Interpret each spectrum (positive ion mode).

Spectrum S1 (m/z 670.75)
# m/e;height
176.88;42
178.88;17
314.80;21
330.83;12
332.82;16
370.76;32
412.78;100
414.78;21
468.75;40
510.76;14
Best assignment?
Reads as inorganic or metal-containing ion. A better scan would help confirm this. Retention time: 302 s.

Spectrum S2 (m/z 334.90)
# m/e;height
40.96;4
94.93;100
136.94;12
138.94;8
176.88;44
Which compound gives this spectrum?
Reads as inorganic or metal-containing ion. Retention time: 301 s.

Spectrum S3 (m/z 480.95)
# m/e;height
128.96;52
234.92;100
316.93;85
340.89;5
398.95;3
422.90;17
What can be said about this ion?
Reads as inorganic or metal-containing ion. Retention time: 335 s.

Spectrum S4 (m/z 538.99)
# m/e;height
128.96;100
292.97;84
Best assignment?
Reads as inorganic or metal-containing ion. Retention time: 332 s.

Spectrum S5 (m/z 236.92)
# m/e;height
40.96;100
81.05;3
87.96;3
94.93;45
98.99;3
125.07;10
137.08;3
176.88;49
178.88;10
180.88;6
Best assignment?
Reads as inorganic or metal-containing ion. Retention time: 307 s.

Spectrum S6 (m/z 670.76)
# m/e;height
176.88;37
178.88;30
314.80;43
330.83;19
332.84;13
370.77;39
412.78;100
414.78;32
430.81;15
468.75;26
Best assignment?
Reads as inorganic or metal-containing ion. A better scan would help confirm this. Retention time: 305 s.

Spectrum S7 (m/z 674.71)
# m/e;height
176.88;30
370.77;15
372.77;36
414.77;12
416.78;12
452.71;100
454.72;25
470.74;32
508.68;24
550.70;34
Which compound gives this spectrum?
Reads as inorganic or metal-containing ion. A better scan would help confirm this. Retention time: 306 s.

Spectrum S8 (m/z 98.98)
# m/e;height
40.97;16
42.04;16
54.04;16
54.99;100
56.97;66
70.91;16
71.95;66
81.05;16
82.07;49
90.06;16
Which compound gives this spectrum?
Reads as inorganic or metal-containing ion. A better scan would help confirm this. Retention time: 315 s.

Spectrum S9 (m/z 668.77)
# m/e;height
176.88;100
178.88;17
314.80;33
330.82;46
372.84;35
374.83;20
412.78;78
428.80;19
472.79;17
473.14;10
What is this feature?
Reads as inorganic or metal-containing ion. Retention time: 302 s.

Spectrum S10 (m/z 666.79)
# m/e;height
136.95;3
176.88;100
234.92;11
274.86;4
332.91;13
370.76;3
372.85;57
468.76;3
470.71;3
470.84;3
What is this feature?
Reads as inorganic or metal-containing ion. A better scan would help confirm this. Retention time: 303 s.

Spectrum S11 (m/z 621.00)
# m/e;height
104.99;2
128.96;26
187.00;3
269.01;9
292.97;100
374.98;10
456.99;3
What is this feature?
Reads as inorganic or metal-containing ion. Retention time: 337 s.

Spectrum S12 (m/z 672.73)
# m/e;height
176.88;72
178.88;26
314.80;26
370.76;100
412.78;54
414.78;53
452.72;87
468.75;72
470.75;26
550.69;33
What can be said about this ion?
Reads as inorganic or metal-containing ion. A better scan would help confirm this. Retention time: 301 s.

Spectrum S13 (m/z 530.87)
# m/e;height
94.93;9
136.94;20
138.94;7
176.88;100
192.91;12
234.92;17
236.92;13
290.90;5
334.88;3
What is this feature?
Reads as inorganic or metal-containing ion. Retention time: 303 s.

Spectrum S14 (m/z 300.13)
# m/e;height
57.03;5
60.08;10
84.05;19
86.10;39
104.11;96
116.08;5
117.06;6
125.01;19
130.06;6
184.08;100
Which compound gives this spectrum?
Tentative composition C9H23N3O6P+. Retention time: 295 s.

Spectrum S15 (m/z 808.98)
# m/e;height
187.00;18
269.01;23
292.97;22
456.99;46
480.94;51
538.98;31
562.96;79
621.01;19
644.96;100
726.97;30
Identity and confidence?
Reads as salt cluster ion (C16H26O22SNa9+). Retention time: 334 s.

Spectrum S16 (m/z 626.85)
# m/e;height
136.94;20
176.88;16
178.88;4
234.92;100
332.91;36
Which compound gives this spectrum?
Reads as inorganic or metal-containing ion. Retention time: 303 s.

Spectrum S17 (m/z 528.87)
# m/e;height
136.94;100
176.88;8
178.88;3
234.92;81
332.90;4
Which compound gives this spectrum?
Reads as inorganic or metal-containing ion. Retention time: 302 s.

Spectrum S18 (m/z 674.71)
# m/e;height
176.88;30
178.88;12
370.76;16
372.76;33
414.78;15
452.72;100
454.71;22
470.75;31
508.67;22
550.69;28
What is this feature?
Reads as inorganic or metal-containing ion. A better scan would help confirm this. Retention time: 301 s.

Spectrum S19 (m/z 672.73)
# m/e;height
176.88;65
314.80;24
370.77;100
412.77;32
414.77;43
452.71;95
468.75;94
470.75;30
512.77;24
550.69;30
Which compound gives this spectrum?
Reads as inorganic or metal-containing ion. A better scan would help confirm this. Retention time: 305 s.

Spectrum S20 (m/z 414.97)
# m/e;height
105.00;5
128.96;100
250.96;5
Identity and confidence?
Reads as inorganic or metal-containing ion. A better scan would help confirm this. Retention time: 335 s.

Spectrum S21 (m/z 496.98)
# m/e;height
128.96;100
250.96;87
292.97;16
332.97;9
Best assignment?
Reads as inorganic or metal-containing ion. Retention time: 335 s.

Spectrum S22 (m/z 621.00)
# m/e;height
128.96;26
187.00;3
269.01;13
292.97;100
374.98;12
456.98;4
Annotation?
Reads as inorganic or metal-containing ion. Retention time: 333 s.

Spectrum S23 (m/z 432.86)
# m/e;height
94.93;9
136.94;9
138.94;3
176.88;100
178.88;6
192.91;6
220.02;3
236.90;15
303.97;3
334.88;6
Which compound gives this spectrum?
Reads as inorganic or metal-containing ion. A better scan would help confirm this. Retention time: 299 s.

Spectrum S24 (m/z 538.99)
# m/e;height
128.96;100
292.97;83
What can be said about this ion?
Reads as inorganic or metal-containing ion. Retention time: 338 s.

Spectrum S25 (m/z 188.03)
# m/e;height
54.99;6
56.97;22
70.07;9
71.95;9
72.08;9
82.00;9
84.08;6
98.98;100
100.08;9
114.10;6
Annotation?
Reads as inorganic or metal-containing ion. A better scan would help confirm this. Retention time: 325 s.

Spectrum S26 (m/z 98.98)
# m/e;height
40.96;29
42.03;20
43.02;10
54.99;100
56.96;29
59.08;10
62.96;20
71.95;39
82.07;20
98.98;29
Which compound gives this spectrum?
Reads as inorganic or metal-containing ion. A better scan would help confirm this. Retention time: 309 s.

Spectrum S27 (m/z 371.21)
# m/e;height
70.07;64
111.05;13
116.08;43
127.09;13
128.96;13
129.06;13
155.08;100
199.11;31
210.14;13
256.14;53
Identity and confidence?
Likely Arginine, NC(N)=NCCCC(N)C(=O)O (C6H14N4O2, [2M+Na]+). Class: Carboxylic acids and derivatives. This ion alone may not settle the call. Retention time: 344 s.

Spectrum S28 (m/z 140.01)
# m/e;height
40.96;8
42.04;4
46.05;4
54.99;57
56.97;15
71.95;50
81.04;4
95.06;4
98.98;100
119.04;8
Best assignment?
Reads as inorganic or metal-containing ion. Retention time: 309 s.

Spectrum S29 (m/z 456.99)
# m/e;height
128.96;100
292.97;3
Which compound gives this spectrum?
Reads as inorganic or metal-containing ion. A better scan would help confirm this. Retention time: 338 s.

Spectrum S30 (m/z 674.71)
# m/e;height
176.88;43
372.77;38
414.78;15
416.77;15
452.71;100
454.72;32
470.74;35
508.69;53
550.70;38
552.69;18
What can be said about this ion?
Reads as inorganic or metal-containing ion. A better scan would help confirm this. Retention time: 305 s.

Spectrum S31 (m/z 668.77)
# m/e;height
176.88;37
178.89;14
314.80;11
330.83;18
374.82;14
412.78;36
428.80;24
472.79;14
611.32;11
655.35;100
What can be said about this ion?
Reads as inorganic or metal-containing ion. A better scan would help confirm this. Retention time: 306 s.

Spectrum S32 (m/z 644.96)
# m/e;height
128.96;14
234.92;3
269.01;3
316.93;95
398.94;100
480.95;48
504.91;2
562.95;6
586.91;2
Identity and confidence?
Reads as inorganic or metal-containing ion. Retention time: 338 s.

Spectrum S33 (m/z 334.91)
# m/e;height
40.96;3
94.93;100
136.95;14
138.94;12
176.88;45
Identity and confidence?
Reads as inorganic or metal-containing ion. Retention time: 305 s.

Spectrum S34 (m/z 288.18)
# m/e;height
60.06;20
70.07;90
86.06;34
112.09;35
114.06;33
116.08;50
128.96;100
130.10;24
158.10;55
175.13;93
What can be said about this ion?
Tentative composition C14H26NO5+. The call may need more than this one scan. Retention time: 345 s.

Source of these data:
Instrument: ABI Sciex 6600 TripleTOF
Run type: pooled QC
Sample: material: Breast cancer cells; treatment: quality control; sample source: MCF-7 cell; chromatography: Reversed phase; ACQUITY UPLC BEH Amide (100 x 2.1mm,1.7um)
Study: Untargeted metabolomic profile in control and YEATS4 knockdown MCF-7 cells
